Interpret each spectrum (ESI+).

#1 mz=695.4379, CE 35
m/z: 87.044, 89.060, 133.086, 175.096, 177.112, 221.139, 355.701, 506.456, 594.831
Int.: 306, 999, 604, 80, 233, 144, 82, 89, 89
Formula candidates: C38H63O11+ (score 0.56, explains 80%). The first would be C38H62O11 as [M+H]+. Under C38H63O11+: fragment formulas: 175.096 C8H15O4+, 87.044 C4H7O2+. tR 1.4 min.

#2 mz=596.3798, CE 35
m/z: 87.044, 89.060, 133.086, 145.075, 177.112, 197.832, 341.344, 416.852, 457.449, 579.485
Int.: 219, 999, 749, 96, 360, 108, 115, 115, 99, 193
assignment: C4H7O2+, -, -, -, -, -, -, -, -, -
Best ion formula, uncertain: C32H54NO9+. This spectrum alone may not be enough to confirm it. The spectrum may be mixed. tR 1.4 min.

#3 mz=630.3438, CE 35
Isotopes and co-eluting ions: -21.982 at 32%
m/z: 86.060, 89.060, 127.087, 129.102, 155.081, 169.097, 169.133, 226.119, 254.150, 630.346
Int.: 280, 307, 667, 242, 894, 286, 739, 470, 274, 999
Low-mass fragments fit 155.081 C7H11N2O2+, 129.102 C6H13N2O+, 127.087 C6H11N2O+, 89.060 C4H9O2+, 86.060 C4H8NO+. tR 1.6 min.

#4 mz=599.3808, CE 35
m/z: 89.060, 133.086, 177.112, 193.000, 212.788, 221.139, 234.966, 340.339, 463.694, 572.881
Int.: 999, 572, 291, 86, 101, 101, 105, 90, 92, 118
Low-mass fragments fit 89.060 C4H9O2+. The spectrum may be mixed. tR 1.4 min.

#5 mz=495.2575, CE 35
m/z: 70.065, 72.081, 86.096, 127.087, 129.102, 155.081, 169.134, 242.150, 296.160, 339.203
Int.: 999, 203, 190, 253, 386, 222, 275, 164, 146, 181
Low-mass fragments fit 169.134 C9H17N2O+, 155.081 C7H11N2O2+, 129.102 C6H13N2O+, 127.087 C6H11N2O+, 86.096 C5H12N+, 72.081 C4H10N+, 70.065 C4H8N+. The spectrum may be mixed. tR 1.7 min.

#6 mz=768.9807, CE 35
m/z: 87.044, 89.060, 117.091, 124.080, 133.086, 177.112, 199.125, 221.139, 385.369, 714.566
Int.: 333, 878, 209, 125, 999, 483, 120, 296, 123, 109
Low-mass fragments fit 117.091 C6H13O2+, 89.060 C4H9O2+, 87.044 C4H7O2+. tR 1.4 min.

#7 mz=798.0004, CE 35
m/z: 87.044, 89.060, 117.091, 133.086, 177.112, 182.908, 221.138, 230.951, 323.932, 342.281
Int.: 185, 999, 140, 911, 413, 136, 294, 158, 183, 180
Low-mass fragments fit 89.060 C4H9O2+, 87.044 C4H7O2+. tR 1.4 min.

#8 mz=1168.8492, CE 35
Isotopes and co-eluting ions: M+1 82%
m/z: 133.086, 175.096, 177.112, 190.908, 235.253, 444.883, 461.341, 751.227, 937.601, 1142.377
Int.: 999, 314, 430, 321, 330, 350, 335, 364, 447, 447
Best ion formula, uncertain: C58H122NO21+. Some main peaks are unassigned, so the spectrum may be mixed. tR 1.4 min.

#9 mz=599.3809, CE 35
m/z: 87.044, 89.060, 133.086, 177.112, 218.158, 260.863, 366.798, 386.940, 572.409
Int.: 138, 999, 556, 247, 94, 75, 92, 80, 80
Formula candidates: C32H55O10+ (score 0.16, explains 64%). Low-mass fragments fit 89.060 C4H9O2+, 87.044 C4H7O2+. tR 1.2 min.

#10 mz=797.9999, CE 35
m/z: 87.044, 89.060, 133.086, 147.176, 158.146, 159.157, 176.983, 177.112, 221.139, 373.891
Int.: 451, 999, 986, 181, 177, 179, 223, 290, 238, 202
Low-mass fragments fit 89.060 C4H9O2+, 87.044 C4H7O2+. tR 1.2 min.

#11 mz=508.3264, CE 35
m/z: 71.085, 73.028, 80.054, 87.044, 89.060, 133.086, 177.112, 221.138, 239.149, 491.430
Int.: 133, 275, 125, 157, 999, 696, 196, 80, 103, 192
assignment: C5H11+, C3H5O2+, -, C4H7O2+, -, -, -, -, C10H23O6+, -
Best ion formula, uncertain: C28H46NO7+. A better scan would help confirm this. The spectrum may be mixed. tR 1.3 min.

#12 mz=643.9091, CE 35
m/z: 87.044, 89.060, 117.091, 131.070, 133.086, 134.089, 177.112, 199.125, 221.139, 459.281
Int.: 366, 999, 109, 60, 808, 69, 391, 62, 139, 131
Low-mass fragments fit 131.070 C6H11O3+, 117.091 C6H13O2+, 89.060 C4H9O2+, 87.044 C4H7O2+. The spectrum may be mixed. tR 1.3 min.

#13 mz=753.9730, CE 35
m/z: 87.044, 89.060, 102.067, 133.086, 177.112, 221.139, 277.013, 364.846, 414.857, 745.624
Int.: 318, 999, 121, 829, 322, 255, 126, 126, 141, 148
Low-mass fragments fit 89.060 C4H9O2+, 87.044 C4H7O2+. The spectrum may be mixed. tR 1.2 min.

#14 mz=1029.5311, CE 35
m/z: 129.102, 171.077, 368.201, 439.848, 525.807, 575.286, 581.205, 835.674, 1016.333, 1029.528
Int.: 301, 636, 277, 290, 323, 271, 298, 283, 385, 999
Low-mass fragments fit 129.102 C6H13N2O+. tR 1.5 min.

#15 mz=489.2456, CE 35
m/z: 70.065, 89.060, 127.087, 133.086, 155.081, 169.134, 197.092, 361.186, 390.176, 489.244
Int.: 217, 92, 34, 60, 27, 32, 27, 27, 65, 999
Low-mass fragments fit 169.134 C9H17N2O+, 155.081 C7H11N2O2+, 127.087 C6H11N2O+, 89.060 C4H9O2+, 70.065 C4H8N+. The spectrum may be mixed. tR 1.6 min.

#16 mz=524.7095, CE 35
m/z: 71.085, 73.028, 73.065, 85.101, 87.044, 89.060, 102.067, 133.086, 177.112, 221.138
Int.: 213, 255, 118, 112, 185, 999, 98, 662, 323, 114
Low-mass fragments fit 89.060 C4H9O2+, 87.044 C4H7O2+, 85.101 C6H13+, 73.028 C3H5O2+, 71.085 C5H11+. The spectrum may be mixed. tR 1.3 min.

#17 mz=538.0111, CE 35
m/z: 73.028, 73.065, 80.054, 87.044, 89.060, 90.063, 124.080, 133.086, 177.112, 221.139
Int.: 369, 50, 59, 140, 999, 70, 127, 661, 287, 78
Low-mass fragments fit 89.060 C4H9O2+, 87.044 C4H7O2+, 73.065 C4H9O+, 73.028 C3H5O2+. The spectrum may be mixed. tR 1.2 min.

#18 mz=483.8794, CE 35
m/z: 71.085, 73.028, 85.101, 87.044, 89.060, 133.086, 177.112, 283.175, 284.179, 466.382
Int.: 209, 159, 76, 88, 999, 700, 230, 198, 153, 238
Low-mass fragments fit 89.060 C4H9O2+, 87.044 C4H7O2+, 85.101 C6H13+, 73.028 C3H5O2+, 71.085 C5H11+. The spectrum may be mixed. tR 1.5 min.

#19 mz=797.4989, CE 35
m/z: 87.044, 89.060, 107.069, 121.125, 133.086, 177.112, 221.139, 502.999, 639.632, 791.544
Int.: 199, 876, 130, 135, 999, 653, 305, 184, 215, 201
Low-mass fragments fit 89.060 C4H9O2+, 87.044 C4H7O2+. tR 1.4 min.

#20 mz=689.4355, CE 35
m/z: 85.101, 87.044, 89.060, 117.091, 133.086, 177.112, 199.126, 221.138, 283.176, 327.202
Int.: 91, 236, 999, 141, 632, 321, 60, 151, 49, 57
Low-mass fragments fit 117.091 C6H13O2+, 89.060 C4H9O2+, 87.044 C4H7O2+, 85.101 C6H13+. The spectrum may be mixed. tR 1.3 min.

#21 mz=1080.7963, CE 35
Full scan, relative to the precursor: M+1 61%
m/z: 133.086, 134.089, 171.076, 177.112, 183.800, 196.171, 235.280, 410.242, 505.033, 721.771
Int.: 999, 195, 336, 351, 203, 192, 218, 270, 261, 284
Low-mass fragments fit 171.076 C7H11N2O3+. tR 1.5 min.

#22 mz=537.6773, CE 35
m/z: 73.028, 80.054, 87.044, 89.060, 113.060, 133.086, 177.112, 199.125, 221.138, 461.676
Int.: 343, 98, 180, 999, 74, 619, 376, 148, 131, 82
Low-mass fragments fit 113.060 C6H9O2+, 89.060 C4H9O2+, 87.044 C4H7O2+, 73.028 C3H5O2+. The spectrum may be mixed. tR 1.3 min.

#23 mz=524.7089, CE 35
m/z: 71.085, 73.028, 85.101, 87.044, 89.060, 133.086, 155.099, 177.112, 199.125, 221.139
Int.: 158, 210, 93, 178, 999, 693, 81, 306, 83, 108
Low-mass fragments fit 89.060 C4H9O2+, 87.044 C4H7O2+, 85.101 C6H13+, 73.028 C3H5O2+, 71.085 C5H11+. The spectrum may be mixed. tR 1.3 min.

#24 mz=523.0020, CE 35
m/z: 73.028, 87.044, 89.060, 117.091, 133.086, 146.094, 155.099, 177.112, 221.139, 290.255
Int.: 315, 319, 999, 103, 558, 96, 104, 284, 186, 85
Low-mass fragments fit 117.091 C6H13O2+, 89.060 C4H9O2+, 87.044 C4H7O2+, 73.028 C3H5O2+. tR 1.2 min.

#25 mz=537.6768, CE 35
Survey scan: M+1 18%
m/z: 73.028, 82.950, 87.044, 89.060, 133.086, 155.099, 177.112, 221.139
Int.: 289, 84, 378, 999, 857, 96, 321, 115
Low-mass fragments fit 89.060 C4H9O2+, 87.044 C4H7O2+, 73.028 C3H5O2+. tR 1.3 min.

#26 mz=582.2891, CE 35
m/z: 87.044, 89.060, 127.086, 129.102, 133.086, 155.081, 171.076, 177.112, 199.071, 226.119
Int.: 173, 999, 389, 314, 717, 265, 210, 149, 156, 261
Low-mass fragments fit 171.076 C7H11N2O3+, 155.081 C7H11N2O2+, 129.102 C6H13N2O+, 89.060 C4H9O2+, 87.044 C4H7O2+. tR 1.6 min.

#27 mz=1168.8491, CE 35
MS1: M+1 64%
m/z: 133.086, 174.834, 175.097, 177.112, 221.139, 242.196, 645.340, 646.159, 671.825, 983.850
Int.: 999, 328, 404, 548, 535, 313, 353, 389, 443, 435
Best ion formula, uncertain: C58H122NO21+. tR 1.3 min.

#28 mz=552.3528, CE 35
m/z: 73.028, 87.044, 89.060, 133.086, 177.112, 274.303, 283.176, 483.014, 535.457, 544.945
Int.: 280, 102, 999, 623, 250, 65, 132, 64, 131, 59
Formula candidates: C30H50NO8+ (score 0.50, explains 56%). Under C30H50NO8+: fragments: 283.176 C12H27O7+, 87.044 C4H7O2+, 73.028 C3H5O2+. tR 1.2 min.

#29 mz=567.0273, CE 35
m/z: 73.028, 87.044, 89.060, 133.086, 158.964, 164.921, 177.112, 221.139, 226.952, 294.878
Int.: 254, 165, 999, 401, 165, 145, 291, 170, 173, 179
Low-mass fragments fit 89.060 C4H9O2+, 87.044 C4H7O2+, 73.028 C3H5O2+. tR 1.3 min.

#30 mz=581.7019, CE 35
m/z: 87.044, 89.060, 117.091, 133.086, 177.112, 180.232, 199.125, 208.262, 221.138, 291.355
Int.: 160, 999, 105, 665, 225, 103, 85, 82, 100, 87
Low-mass fragments fit 117.091 C6H13O2+, 89.060 C4H9O2+, 87.044 C4H7O2+. tR 1.3 min.

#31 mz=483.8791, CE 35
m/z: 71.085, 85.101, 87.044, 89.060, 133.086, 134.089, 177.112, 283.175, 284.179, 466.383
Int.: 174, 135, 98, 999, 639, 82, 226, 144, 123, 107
Low-mass fragments fit 89.060 C4H9O2+, 87.044 C4H7O2+, 85.101 C6H13+, 71.085 C5H11+. The spectrum may be mixed. tR 1.4 min.

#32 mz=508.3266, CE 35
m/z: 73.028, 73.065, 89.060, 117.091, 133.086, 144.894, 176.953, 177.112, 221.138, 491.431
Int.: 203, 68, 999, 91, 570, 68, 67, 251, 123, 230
assignment: C3H5O2+, C4H9O+, -, C6H13O2+, -, -, -, -, -, -
Best ion formula, uncertain: C28H46NO7+. A better scan would help confirm this. tR 1.2 min.

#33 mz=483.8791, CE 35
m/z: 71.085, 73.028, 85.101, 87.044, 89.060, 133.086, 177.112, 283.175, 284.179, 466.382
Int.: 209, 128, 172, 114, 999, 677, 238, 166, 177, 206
Low-mass fragments fit 89.060 C4H9O2+, 87.044 C4H7O2+, 85.101 C6H13+, 73.028 C3H5O2+, 71.085 C5H11+. The spectrum may be mixed. tR 1.3 min.

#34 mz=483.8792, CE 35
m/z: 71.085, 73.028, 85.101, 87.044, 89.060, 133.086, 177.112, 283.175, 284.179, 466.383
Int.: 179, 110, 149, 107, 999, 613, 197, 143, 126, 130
Low-mass fragments fit 89.060 C4H9O2+, 87.044 C4H7O2+, 85.101 C6H13+, 73.028 C3H5O2+, 71.085 C5H11+. The spectrum may be mixed. tR 1.2 min.

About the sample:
Species: Homo sapiens
Mass spectrometer: Obitrap ID-X Tribrid
Study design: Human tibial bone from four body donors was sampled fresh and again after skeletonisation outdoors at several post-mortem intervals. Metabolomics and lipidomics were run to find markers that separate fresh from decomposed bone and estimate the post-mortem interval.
Time: 2-10 days (fresh, pre-placement)
Method: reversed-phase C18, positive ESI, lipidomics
Decomposition stage: Fresh
Clinical group: deceased body donor
Material: tibial bone
Dataset: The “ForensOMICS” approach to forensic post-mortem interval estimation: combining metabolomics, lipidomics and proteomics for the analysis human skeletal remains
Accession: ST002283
